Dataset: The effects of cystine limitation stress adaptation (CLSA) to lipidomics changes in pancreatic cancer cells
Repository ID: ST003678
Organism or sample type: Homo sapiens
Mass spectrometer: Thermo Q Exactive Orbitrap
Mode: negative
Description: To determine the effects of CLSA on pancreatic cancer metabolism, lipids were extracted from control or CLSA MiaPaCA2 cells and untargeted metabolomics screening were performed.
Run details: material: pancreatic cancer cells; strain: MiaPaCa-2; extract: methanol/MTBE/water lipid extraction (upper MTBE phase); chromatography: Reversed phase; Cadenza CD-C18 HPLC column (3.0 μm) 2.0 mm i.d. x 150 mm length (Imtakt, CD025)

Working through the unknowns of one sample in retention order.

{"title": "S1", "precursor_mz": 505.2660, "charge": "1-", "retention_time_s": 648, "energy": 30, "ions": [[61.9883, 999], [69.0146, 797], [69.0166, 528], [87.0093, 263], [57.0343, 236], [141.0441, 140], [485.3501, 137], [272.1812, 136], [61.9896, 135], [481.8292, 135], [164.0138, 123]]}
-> Small ions: 87.0093 C3H3O3-, 57.0343 C3H5O-. No confident formula. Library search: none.

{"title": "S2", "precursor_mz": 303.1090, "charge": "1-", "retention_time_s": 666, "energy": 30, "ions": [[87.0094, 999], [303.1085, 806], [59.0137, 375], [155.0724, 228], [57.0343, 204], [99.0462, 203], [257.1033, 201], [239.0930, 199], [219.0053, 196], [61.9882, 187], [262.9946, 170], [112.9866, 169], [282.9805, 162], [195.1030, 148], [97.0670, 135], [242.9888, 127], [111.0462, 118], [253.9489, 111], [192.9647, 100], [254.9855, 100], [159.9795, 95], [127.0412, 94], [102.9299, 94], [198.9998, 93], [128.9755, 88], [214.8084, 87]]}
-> Neutral losses: CH2O2 to 257.1033, CH2O2 + H2O to 239.0930. Ranked ion formulas (unconfirmed): C13H19O8-, score 0.52. Under C13H19O8-: main product ions: 87.0094 C3H3O3-, 59.0137 C2H3O2-. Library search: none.

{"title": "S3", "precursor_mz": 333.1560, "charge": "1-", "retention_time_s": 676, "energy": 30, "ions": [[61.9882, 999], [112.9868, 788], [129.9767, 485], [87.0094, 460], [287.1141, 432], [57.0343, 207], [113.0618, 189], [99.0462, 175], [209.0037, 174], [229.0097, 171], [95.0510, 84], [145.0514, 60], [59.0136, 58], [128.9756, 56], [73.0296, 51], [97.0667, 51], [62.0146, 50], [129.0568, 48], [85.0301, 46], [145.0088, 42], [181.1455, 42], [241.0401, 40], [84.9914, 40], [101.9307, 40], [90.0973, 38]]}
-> Neutral losses: C2H6O to 287.1141. Tentative composition C15H25O8-. This spectrum alone may not be enough to confirm it. The spectrum may be mixed.

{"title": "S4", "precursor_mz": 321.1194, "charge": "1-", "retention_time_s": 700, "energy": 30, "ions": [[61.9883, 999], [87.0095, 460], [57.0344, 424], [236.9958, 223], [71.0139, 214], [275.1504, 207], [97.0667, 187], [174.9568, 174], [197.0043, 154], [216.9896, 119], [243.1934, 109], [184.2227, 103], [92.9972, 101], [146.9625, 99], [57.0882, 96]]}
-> Tentative composition C13H21O9-. This ion alone may not settle the call. Some main peaks are unassigned, so the spectrum may be mixed.

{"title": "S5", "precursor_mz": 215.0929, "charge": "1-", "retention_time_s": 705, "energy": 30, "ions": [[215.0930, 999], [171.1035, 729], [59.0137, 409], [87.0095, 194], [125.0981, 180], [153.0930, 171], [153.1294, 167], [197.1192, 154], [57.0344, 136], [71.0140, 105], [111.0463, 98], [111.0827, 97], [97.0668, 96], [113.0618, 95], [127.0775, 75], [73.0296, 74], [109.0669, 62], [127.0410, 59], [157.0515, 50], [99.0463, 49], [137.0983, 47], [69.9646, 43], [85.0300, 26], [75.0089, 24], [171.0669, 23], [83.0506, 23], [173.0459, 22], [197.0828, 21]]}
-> Neutral losses: CO2 to 171.1035. Fragments: 171.1035 C9H15O3-, 153.0930 C9H13O2-, 125.0981 C8H13O-, 87.0095 C3H3O3-, 59.0137 C2H3O2-, 57.0344 C3H5O-. Tentative composition C10H15O5-. The spectrum may be mixed.

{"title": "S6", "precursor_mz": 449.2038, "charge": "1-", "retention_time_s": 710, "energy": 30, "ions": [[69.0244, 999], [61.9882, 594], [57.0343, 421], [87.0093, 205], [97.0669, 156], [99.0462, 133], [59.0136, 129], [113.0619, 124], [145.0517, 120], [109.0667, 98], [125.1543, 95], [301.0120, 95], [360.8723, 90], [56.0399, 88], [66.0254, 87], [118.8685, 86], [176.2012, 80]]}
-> Small ions: 87.0093 C3H3O3-, 59.0136 C2H3O2-, 57.0343 C3H5O-. No confident formula. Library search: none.

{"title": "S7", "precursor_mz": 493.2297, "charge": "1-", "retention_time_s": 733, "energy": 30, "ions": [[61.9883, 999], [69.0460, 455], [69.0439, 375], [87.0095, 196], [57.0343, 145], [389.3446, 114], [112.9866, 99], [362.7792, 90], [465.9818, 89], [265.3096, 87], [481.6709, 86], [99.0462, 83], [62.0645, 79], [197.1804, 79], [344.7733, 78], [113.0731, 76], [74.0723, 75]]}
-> Small ions: 87.0095 C3H3O3-, 69.0460 C3H5N2-, 57.0343 C3H5O-. No confident formula. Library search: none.

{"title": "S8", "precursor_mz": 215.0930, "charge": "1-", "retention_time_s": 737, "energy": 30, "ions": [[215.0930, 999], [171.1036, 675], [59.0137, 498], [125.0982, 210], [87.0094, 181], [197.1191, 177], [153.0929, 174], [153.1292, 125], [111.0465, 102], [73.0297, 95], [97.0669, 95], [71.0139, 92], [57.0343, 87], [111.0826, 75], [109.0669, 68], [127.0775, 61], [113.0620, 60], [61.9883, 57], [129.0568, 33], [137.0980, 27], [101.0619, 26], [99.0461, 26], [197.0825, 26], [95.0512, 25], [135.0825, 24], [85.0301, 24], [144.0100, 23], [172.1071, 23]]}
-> Neutral losses: CO2 to 171.1036. Assigned ions: 171.1036 C9H15O3-, 125.0982 C8H13O-, 87.0094 C3H3O3-, 59.0137 C2H3O2-. Tentative composition C10H15O5-. The spectrum may be mixed.

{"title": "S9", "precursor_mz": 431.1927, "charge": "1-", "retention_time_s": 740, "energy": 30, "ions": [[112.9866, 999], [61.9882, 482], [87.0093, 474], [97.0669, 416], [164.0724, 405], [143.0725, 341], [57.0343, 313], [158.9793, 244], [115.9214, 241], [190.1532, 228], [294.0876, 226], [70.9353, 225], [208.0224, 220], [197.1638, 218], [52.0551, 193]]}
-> Small ions: 87.0093 C3H3O3-, 57.0343 C3H5O-. No confident formula. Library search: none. The spectrum may be mixed.

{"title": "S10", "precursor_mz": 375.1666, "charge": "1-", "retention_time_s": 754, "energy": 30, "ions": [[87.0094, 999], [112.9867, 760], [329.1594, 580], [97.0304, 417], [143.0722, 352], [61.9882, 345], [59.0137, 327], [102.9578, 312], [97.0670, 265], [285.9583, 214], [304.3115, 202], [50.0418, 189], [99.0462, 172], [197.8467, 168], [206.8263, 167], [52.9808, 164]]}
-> Small ions: 143.0722 C7H11O3-, 87.0094 C3H3O3-, 59.0137 C2H3O2-. No confident formula. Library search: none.

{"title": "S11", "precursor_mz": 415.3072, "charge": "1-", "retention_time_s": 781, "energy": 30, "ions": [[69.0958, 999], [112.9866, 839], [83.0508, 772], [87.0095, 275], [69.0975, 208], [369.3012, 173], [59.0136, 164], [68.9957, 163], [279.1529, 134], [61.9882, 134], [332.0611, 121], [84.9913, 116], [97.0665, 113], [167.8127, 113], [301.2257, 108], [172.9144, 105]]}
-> Neutral losses: CH2O2 to 369.3012. Fragment formulas: 369.3012 C22H41O4-, 87.0095 C3H3O3-, 83.0508 C5H7O-, 59.0136 C2H3O2-. Tentative composition C23H43O6-.

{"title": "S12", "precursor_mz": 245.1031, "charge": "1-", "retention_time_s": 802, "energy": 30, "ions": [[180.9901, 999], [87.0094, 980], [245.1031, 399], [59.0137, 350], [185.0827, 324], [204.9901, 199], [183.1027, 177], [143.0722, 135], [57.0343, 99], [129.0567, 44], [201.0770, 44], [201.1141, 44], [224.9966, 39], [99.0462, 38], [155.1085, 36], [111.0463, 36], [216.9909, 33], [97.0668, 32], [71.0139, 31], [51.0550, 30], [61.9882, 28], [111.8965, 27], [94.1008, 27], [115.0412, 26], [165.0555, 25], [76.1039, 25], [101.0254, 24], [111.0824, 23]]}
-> Neutral losses: C2H4O2 to 185.0827. Peaks explained: 87.0094 C3H3O3-, 59.0137 C2H3O2-. Ion formula C11H17O6-; adduct and structure open. The spectrum may be mixed.

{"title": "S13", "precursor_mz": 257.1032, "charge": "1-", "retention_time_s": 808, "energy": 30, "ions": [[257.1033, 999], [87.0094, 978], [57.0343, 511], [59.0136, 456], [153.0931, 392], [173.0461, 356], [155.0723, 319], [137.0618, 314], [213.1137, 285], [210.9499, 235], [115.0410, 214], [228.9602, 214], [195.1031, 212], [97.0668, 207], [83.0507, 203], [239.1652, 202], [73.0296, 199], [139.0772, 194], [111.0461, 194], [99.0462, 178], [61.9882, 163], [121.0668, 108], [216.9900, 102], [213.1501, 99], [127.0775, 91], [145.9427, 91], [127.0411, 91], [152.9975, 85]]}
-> Neutral losses: CO2 to 213.1137, C6H10O4 to 111.0461. Tentative composition C12H17O6-. This ion alone may not settle the call.

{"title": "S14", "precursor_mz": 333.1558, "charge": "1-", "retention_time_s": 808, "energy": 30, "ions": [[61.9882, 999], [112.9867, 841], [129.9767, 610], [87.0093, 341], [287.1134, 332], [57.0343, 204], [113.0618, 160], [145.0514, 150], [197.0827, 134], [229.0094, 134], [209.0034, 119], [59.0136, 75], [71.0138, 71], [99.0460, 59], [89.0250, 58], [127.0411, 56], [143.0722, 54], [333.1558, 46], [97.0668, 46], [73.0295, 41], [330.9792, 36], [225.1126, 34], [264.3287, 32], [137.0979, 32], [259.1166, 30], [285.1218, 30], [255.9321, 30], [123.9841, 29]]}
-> Neutral losses: C2H6O to 287.1134. Tentative composition C15H25O8-. This spectrum alone may not be enough to confirm it. The spectrum may be mixed.

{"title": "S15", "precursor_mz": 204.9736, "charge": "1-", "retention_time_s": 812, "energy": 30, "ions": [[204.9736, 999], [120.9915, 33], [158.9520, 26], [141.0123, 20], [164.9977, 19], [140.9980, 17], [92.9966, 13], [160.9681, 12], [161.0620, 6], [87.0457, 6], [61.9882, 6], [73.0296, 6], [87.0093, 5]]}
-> No confident formula. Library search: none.
